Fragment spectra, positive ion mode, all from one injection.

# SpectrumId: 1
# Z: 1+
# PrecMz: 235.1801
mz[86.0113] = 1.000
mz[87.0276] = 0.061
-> Ion formula probably C14H23N2O+. Some main peaks are unassigned, so the spectrum may be mixed. Retention 3071 s. CE 35.

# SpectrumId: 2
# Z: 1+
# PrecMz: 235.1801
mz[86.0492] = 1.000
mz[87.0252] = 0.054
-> Ion formula probably C14H23N2O+. Some main peaks are unassigned, so the spectrum may be mixed. Retention 3073 s. CE 35.

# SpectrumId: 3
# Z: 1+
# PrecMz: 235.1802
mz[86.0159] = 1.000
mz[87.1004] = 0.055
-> Ion formula probably C14H23N2O+. Retention 3080 s. CE 35.

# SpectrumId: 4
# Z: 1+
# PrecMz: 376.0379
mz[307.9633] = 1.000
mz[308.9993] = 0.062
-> Ion formula probably C15H17Cl3N3O2+. This scan alone may not settle the call. Some main peaks are unassigned, so the spectrum may be mixed. Retention 3081 s. CE 35.

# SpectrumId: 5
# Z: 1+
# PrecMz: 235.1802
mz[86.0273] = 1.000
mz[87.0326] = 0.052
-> Ion formula probably C14H23N2O+. Some main peaks are unassigned, so the spectrum may be mixed. Retention 3082 s. CE 35.

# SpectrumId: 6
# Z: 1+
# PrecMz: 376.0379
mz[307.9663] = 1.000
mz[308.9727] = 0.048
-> [M+H]+ of C15H16Cl3N3O2; best candidate, uncertain: Prochloraz, CCCN(CCOc1c(Cl)cc(Cl)cc1Cl)C(=O)n1ccnc1. This scan alone may not settle the call. Retention 3082 s. CE 35.
Candidates for C15H16Cl3N3O2 [M+H]+, with the chance of each: 69% Prochloraz, CCCN(CCOc1c(Cl)cc(Cl)cc1Cl)C(=O)n1ccnc1; 31% something else

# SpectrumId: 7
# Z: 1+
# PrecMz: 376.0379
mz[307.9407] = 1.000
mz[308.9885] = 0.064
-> Ion formula probably C15H17Cl3N3O2+. This scan alone may not settle the call. Some main peaks are unassigned, so the spectrum may be mixed. Retention 3084 s. CE 35.

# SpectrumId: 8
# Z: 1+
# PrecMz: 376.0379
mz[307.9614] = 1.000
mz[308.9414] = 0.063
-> Ion formula probably C15H17Cl3N3O2+. This scan alone may not settle the call. Some main peaks are unassigned, so the spectrum may be mixed. Retention 3085 s. CE 35.

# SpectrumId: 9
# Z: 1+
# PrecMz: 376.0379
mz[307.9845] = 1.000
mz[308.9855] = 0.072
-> Ion formula probably C15H17Cl3N3O2+. This scan alone may not settle the call. Some main peaks are unassigned, so the spectrum may be mixed. Retention 3087 s. CE 35.

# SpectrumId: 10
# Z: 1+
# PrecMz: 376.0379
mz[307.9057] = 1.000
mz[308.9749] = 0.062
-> Ion formula probably C15H17Cl3N3O2+. This scan alone may not settle the call. Some main peaks are unassigned, so the spectrum may be mixed. Retention 3088 s. CE 35.

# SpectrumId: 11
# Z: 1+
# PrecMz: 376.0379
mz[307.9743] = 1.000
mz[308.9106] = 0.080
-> Tentatively Prochloraz, CCCN(CCOc1c(Cl)cc(Cl)cc1Cl)C(=O)n1ccnc1 or a related isomer (C15H16Cl3N3O2, [M+H]+). Retention 3090 s. CE 35.
Candidates for C15H16Cl3N3O2 [M+H]+, with the chance of each: 47% Prochloraz, CCCN(CCOc1c(Cl)cc(Cl)cc1Cl)C(=O)n1ccnc1; 53% something else
Fragment ions: 307.9743 C10H9Cl3N3O2+ (C5H8 lost)

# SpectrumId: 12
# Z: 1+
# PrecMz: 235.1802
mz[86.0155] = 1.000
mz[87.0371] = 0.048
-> Ion formula probably C14H23N2O+. Retention 3091 s. CE 35.

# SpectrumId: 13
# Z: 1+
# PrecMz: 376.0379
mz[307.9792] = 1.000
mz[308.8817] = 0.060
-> Ion formula probably C15H17Cl3N3O2+. This scan alone may not settle the call. Retention 3091 s. CE 35.

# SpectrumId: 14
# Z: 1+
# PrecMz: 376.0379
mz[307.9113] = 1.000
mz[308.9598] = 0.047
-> Ion formula probably C15H17Cl3N3O2+. This scan alone may not settle the call. Some main peaks are unassigned, so the spectrum may be mixed. Retention 3093 s. CE 35.

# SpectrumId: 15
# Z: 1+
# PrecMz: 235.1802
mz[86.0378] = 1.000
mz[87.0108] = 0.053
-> Ion formula probably C14H23N2O+. Some main peaks are unassigned, so the spectrum may be mixed. Retention 3094 s. CE 35.

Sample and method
Source given for the study: Cucurbita maxima
Acquired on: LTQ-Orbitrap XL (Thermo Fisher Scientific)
Run details: isolate: KDRI2022_SE67_CM0001; treatment: raw; tissue: fruit; organism: Cucurbita maxima
Title: LC-MS analysis of boiled squash
